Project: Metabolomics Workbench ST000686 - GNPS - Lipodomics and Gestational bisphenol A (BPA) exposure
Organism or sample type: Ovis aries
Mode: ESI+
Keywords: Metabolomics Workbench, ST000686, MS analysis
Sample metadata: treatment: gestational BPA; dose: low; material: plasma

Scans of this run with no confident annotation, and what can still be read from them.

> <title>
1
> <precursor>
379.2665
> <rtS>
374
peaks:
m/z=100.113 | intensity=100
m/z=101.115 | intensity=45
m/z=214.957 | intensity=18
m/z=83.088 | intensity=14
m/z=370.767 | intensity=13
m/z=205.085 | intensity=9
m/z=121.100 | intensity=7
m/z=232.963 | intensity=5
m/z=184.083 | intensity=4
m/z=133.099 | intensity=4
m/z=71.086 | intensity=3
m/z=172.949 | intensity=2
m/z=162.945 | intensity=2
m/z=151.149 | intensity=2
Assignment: Ion C22H36NO4+, likely [M+H]+ of C22H35NO4; structure open. What was isolated is the M+1 isotope of that ion.

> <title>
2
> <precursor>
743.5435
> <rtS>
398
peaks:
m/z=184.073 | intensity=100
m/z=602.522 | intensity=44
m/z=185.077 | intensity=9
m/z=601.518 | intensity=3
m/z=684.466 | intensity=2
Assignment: Losses from the precursor: C2H8NO4P to 602.522. The ion is C41H77NO8P+. Likely class: Glycerophospholipids. What was isolated is the M+1 isotope of that ion.

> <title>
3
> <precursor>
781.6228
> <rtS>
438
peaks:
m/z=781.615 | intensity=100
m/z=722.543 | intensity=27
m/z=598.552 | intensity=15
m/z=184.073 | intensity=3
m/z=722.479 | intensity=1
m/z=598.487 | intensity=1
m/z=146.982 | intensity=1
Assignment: Ion C43H87N2NaO6P+, likely [M+Na]+ of C43H87N2O6P; structure open. Likely class: Sphingolipids.
